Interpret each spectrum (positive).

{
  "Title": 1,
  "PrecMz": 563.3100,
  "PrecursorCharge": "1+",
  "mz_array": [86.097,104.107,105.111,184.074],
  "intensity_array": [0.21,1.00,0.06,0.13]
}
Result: Best ion formula, uncertain: C26H48N2O9P+. This ion alone may not settle the call. Retention 6.0 min.

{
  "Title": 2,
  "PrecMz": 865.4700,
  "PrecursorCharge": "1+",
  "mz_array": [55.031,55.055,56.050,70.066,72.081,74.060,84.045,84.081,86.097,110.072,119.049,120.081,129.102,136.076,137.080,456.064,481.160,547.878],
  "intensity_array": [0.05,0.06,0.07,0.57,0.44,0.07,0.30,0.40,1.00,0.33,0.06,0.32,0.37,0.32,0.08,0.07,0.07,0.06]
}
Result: By mass alone: 110.072 C5H8N3+, 86.097 C5H12N+, 84.081 C5H10N+, 72.081 C4H10N+, 70.066 C4H8N+. Possible markers: 110.072 (histidine immonium), 86.097 (leucine or isoleucine immonium), 84.081 (lysine or pipecolate immonium). Formula: undetermined. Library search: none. Retention 4.4 min.

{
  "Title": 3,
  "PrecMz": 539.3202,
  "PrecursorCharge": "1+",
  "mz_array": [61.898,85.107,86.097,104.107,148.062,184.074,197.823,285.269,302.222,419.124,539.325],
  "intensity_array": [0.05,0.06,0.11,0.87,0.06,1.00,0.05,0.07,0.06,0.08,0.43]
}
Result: By mass alone: 148.062 C6H6N5+, 104.107 C5H14NO+, 86.097 C5H12N+. Possible markers: 104.107 (choline). Formula: undetermined. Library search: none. Retention 7.5 min.

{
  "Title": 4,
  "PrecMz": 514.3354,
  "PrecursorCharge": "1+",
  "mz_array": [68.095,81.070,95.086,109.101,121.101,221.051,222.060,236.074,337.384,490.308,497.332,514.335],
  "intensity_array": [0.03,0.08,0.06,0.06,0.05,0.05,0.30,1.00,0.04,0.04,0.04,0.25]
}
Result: By mass alone: 109.101 C8H13+, 95.086 C7H11+, 81.070 C6H9+. Tentative formulas, best first: C31H48NO3S+, score 0.24. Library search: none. Retention 8.9 min.

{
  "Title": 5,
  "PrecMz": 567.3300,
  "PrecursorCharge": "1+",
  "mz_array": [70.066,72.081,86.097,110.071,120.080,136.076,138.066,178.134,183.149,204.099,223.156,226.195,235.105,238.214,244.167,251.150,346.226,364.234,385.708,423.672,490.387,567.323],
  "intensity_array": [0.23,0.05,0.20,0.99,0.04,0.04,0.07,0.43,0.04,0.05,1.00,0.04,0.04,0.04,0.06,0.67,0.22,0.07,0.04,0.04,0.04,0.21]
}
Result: By mass alone: 138.066 C6H8N3O+, 110.071 C5H8N3+, 86.097 C5H12N+, 72.081 C4H10N+, 70.066 C4H8N+. Possible markers: 110.071 (histidine immonium), 86.097 (leucine or isoleucine immonium), 70.066 (proline immonium). Formula: undetermined. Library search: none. Retention 1.1 min.

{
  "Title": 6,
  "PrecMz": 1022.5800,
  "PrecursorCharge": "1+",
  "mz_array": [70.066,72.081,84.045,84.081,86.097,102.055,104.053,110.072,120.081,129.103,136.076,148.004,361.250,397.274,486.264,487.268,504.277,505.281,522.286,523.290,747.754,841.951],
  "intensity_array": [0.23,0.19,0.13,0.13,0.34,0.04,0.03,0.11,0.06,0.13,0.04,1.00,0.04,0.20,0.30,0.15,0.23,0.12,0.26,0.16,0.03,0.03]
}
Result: By mass alone: 86.097 C5H12N+, 84.081 C5H10N+, 84.045 C4H6NO+, 72.081 C4H10N+, 70.066 C4H8N+. Possible markers: 86.097 (leucine or isoleucine immonium), 70.066 (proline immonium). Formula: undetermined. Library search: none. Retention 4.7 min.

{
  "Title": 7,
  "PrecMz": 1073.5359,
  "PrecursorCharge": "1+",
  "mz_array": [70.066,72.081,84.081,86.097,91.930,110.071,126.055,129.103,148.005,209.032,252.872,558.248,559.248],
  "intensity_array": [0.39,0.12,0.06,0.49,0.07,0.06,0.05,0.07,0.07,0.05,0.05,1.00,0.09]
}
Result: By mass alone: 110.071 C5H8N3+, 86.097 C5H12N+, 84.081 C5H10N+, 72.081 C4H10N+, 70.066 C4H8N+. Possible markers: 86.097 (leucine or isoleucine immonium), 70.066 (proline immonium). Formula: undetermined. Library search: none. Retention 3.8 min.

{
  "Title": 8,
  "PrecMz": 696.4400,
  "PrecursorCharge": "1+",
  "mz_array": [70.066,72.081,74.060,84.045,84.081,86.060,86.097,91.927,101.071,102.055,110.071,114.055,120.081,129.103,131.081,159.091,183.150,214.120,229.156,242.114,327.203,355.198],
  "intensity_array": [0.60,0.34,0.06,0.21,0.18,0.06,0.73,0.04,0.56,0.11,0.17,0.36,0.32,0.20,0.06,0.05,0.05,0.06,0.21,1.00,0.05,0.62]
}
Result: By mass alone: 114.055 C5H8NO2+, 101.071 C4H9N2O+, 86.097 C5H12N+, 72.081 C4H10N+, 70.066 C4H8N+. Possible markers: 86.097 (leucine or isoleucine immonium), 70.066 (proline immonium). Formula: undetermined. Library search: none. Retention 3.9 min.

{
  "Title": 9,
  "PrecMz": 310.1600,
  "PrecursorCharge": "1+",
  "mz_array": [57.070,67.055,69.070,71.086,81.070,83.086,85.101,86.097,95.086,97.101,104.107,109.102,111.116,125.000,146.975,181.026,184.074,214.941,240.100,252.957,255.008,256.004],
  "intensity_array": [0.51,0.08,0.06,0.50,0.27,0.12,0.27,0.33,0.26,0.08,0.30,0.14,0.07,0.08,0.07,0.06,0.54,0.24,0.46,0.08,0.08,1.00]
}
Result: By mass alone: 104.107 C5H14NO+, 86.097 C5H12N+, 81.070 C6H9+, 71.086 C5H11+, 57.070 C4H9+. Possible markers: 104.107 (choline). Formula: undetermined. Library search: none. Retention 6.7 min.

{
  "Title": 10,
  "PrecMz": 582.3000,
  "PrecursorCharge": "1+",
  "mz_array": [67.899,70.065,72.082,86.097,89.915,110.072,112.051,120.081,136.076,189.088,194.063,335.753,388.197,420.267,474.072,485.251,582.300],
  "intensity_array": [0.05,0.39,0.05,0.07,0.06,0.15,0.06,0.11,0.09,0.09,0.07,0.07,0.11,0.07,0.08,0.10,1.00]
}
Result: Best ion formula, uncertain: C27H41N7NaO6+. This ion alone may not settle the call. Retention 0.9 min.

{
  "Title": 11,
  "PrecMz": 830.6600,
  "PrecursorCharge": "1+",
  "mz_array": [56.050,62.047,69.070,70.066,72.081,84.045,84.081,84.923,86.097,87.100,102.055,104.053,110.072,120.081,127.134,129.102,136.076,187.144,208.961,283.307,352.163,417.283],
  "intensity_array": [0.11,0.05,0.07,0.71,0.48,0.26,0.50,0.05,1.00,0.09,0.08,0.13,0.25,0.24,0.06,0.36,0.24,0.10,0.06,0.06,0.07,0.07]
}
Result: By mass alone: 86.097 C5H12N+, 84.081 C5H10N+, 84.045 C4H6NO+, 72.081 C4H10N+, 70.066 C4H8N+. Possible markers: 86.097 (leucine or isoleucine immonium), 84.081 (lysine or pipecolate immonium), 84.045 (glutamate or glutamine fragment). Formula: undetermined. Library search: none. Retention 5.5 min.

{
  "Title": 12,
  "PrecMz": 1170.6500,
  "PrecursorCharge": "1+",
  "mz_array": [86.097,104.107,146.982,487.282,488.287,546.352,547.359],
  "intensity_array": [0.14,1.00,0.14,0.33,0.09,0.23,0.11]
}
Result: By mass alone: 104.107 C5H14NO+, 86.097 C5H12N+. Possible markers: 104.107 (choline). Formula: undetermined. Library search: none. Retention 6.8 min.

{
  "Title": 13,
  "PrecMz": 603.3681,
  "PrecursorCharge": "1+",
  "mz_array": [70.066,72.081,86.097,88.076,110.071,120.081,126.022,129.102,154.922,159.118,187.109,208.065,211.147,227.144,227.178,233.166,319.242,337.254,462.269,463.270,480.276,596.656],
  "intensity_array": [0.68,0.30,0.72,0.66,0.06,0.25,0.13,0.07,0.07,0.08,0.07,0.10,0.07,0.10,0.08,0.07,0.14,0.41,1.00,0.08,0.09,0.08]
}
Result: By mass alone: 120.081 C8H10N+, 88.076 C4H10NO+, 86.097 C5H12N+, 72.081 C4H10N+, 70.066 C4H8N+. Possible markers: 120.081 (phenylalanine immonium), 86.097 (leucine or isoleucine immonium), 70.066 (proline immonium). Formula: undetermined. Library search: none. Retention 4.1 min.

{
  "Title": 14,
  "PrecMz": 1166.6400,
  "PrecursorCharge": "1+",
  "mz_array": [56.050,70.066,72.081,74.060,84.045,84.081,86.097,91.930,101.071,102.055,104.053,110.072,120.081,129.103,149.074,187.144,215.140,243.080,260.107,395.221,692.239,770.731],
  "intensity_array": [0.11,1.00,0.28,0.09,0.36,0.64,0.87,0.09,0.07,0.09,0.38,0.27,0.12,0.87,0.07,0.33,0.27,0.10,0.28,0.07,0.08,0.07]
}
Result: By mass alone: 86.097 C5H12N+, 84.081 C5H10N+, 84.045 C4H6NO+, 72.081 C4H10N+, 70.066 C4H8N+. Possible markers: 86.097 (leucine or isoleucine immonium), 84.081 (lysine or pipecolate immonium), 84.045 (glutamate or glutamine fragment). Formula: undetermined. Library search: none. Retention 4.1 min.

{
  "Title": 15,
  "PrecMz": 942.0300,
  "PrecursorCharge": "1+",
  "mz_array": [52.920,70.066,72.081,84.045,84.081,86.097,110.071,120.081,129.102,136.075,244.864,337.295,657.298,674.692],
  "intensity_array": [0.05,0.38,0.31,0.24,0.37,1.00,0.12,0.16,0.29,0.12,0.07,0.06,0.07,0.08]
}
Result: By mass alone: 86.097 C5H12N+, 84.081 C5H10N+, 84.045 C4H6NO+, 72.081 C4H10N+, 70.066 C4H8N+. Possible markers: 86.097 (leucine or isoleucine immonium), 84.081 (lysine or pipecolate immonium), 84.045 (glutamate or glutamine fragment). Formula: undetermined. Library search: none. Retention 5.4 min.

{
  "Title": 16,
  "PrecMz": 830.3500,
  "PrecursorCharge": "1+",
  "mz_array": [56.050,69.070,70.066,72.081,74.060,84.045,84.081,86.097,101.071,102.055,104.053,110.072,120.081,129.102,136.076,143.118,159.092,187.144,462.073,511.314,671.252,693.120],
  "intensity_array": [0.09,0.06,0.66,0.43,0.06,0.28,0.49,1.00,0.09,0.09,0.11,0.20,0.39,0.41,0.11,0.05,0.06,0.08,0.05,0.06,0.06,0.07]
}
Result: By mass alone: 120.081 C8H10N+, 86.097 C5H12N+, 84.081 C5H10N+, 72.081 C4H10N+, 70.066 C4H8N+. Possible markers: 120.081 (phenylalanine immonium), 86.097 (leucine or isoleucine immonium), 84.081 (lysine or pipecolate immonium). Formula: undetermined. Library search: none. Retention 5.3 min.

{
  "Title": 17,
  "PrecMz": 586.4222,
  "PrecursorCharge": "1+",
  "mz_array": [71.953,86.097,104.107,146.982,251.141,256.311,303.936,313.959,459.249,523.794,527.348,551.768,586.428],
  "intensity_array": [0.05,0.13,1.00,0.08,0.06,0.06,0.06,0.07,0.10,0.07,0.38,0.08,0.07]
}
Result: Mass differences fit C3H9N to 527.348. Probably LPC O-22:1, C30H62NO6P, as [M+Na]+. Retention 7.8 min.

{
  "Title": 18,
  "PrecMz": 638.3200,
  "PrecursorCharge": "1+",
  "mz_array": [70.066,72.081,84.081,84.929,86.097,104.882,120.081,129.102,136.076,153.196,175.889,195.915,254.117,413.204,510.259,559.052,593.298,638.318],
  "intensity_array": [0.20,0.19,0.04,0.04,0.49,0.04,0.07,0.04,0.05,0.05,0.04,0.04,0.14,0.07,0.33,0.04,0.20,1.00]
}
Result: Mass differences fit CH3NO to 593.298. By mass alone: 136.076 C8H10NO+, 120.081 C8H10N+, 86.097 C5H12N+, 72.081 C4H10N+, 70.066 C4H8N+. Possible markers: 120.081 (phenylalanine immonium), 86.097 (leucine or isoleucine immonium), 70.066 (proline immonium). Formula: undetermined. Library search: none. Retention 4.6 min.

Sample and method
Sample origin: Mus musculus
Mass spectrometer: Q Exactive
Sample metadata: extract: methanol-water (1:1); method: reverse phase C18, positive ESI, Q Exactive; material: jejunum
Study: ABX 3D Mouse Plates 1-16
